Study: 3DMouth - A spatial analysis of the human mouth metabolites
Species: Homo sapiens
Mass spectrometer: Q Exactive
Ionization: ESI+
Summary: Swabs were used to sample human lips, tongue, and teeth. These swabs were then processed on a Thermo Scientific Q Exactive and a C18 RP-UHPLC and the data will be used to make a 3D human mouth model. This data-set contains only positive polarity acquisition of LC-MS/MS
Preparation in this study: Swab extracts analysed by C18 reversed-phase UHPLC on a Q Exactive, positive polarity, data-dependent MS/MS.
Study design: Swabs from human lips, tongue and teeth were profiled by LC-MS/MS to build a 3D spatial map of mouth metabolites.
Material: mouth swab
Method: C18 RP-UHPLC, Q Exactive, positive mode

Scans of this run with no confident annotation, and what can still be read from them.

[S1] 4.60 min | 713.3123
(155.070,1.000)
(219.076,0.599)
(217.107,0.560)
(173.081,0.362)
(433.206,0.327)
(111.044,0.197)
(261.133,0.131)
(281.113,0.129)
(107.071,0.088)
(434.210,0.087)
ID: By mass alone: 107.071 C4H11O3+.

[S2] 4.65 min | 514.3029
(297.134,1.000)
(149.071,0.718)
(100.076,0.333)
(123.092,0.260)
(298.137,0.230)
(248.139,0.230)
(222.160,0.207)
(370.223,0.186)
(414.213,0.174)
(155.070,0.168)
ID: Tentative composition C27H40N5O5+.
Peaks:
100.076 = C5H10NO+
123.092 = C7H11N2+
149.071 = C8H9N2O+
222.160 = C12H20N3O+
248.139 = C13H18N3O2+
297.134 = C16H17N4O2+
370.223 = C20H28N5O2+
414.213 = C21H28N5O4+

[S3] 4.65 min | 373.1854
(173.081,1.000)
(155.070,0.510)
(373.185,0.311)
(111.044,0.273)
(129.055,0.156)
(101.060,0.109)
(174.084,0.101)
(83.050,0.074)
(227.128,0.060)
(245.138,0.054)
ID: Likely formula C18H28O8 ([M+H]+, ion C18H29O8+).
Peaks:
83.050 = C5H7O+
101.060 = C5H9O2+
111.044 = C6H7O2+
129.055 = C6H9O3+
173.081 = C8H13O4+
227.128 = C12H19O4+
245.138 = C12H21O5+
373.185 = C18H29O8+ precursor
Structure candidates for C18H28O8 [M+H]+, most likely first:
O=C1CCCCC(=O)OCCOC(=O)CCCCC(=O)OCCCCO1 (in silico) (0.12)
O=C1CCCCC(=O)OCCCCOC(=O)CCC(=O)OCCCCO1 (in silico) (0.03)
none of these (0.85)

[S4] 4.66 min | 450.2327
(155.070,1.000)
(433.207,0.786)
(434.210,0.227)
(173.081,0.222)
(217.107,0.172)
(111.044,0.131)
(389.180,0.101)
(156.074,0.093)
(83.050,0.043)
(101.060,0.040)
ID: Likely 1,4,7,14,17,20-hexaoxacyclohexacosane-8,13,21,26-tetrone, O=C1CCCCC(=O)OCCOCCOC(=O)CCCCC(=O)OCCOCCO1 (C20H32O10, [M+NH4]+). Likely class: Carboxylic acids and derivatives.
Peaks:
83.050 = C5H7O+
101.060 = C5H9O2+
111.044 = C6H7O2+
173.081 = C8H13O4+
217.107 = C10H17O5+
389.180 = C18H29O9+ (C2H7NO lost)
433.207 = C20H33O10+ (NH3 lost)
Structure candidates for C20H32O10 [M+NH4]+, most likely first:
1,4,7,14,17,20-hexaoxacyclohexacosane-8,13,21,26-tetrone, O=C1CCCCC(=O)OCCOCCOC(=O)CCCCC(=O)OCCOCCO1 (0.74)
none of these (0.26)

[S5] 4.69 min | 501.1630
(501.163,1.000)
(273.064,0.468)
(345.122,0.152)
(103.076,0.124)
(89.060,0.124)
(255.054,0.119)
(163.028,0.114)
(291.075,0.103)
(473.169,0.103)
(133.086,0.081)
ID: Tentative composition C20H30NaO13+. This spectrum alone may not be enough to confirm it.

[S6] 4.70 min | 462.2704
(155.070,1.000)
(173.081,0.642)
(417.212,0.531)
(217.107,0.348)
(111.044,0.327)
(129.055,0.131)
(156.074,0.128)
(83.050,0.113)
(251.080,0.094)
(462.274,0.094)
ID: Tentative composition C22H40NO9+. This spectrum alone may not be enough to confirm it.
Peaks:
83.050 = C5H7O+
111.044 = C6H7O2+
129.055 = C6H9O3+
173.081 = C8H13O4+
217.107 = C10H17O5+
417.212 = C20H33O9+ (C2H7N lost)
462.274 = C22H40NO9+ precursor

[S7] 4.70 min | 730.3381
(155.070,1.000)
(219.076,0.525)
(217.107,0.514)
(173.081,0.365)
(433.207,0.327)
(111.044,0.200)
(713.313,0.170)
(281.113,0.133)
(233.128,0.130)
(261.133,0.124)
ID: Mass differences fit NH3 to 713.313. Formula candidates: C40H48N3O10+ (score 0.46, explains 96%).

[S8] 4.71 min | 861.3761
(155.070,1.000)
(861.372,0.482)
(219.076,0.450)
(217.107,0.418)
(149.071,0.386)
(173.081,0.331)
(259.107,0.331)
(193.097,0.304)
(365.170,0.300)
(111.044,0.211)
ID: Not annotated.

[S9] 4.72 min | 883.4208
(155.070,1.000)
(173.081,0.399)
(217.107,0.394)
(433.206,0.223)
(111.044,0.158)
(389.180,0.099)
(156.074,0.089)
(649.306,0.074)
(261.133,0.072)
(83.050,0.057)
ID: Tentative composition C40H67O21+.
Peaks:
83.050 = C5H7O+
111.044 = C6H7O2+
173.081 = C8H13O4+
217.107 = C10H17O5+
261.133 = C12H21O6+
389.180 = C18H29O9+
649.306 = C30H49O15+

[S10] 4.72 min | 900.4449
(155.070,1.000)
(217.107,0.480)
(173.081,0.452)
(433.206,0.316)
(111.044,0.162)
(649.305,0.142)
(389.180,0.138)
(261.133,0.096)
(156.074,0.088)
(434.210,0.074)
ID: Likely formula C40H66O21 ([M+NH4]+, ion C40H70NO21+).
Peaks:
111.044 = C6H7O2+
173.081 = C8H13O4+
217.107 = C10H17O5+
261.133 = C12H21O6+
649.305 = C30H49O15+

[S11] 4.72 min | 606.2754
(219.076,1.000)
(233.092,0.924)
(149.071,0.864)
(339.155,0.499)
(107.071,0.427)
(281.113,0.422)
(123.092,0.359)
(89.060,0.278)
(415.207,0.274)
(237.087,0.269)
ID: Tentative composition C28H40N5O10+.
Peaks:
89.060 = C4H9O2+
107.071 = C4H11O3+
123.092 = C7H11N2+
149.071 = C8H9N2O+
219.076 = C11H11N2O3+
233.092 = C12H13N2O3+
237.087 = C11H13N2O4+

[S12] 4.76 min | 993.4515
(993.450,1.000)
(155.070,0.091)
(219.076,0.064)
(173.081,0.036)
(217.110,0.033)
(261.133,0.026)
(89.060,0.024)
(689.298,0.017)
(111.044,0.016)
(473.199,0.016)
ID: Likely formula C44H74O23 ([M+Na]+, ion C44H74NaO23+). This ion alone may not settle the call.
Peaks:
89.060 = C4H9O2+
111.044 = C6H7O2+
173.081 = C8H13O4+
219.076 = C14H12NaO+
993.450 = C44H74NaO23+ precursor

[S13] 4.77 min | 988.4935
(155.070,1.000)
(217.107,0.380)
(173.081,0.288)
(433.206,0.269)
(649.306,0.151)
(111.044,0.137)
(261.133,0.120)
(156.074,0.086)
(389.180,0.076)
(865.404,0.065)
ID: Likely formula C44H74O23 ([M+NH4]+, ion C44H78NO23+).
Peaks:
111.044 = C6H7O2+
173.081 = C8H13O4+
217.107 = C10H17O5+
261.133 = C12H21O6+
389.180 = C18H29O9+
649.306 = C30H49O15+

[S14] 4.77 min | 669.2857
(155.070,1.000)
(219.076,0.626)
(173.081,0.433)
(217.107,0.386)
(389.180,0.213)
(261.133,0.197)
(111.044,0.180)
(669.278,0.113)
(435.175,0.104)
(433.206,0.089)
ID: No confident match or formula.

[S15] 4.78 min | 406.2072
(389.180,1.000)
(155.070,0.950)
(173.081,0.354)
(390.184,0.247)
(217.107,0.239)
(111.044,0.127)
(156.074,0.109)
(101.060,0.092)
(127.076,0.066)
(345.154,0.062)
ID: Tentatively 1,4,7,14,17-pentaoxacyclotricosane-8,13,18,23-tetrone, O=C1CCCCC(=O)OCCOC(=O)CCCCC(=O)OCCOCCO1 or a related isomer (C18H28O9, [M+NH4]+).
Peaks:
101.060 = C5H9O2+
111.044 = C6H7O2+
127.076 = C7H11O2+
173.081 = C8H13O4+
217.107 = C10H17O5+
345.154 = C16H25O8+ (C2H7NO lost)
389.180 = C18H29O9+ (NH3 lost)
Structure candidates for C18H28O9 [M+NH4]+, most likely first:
1,4,7,14,17-pentaoxacyclotricosane-8,13,18,23-tetrone, O=C1CCCCC(=O)OCCOC(=O)CCCCC(=O)OCCOCCO1 (0.36)
none of these (0.64)
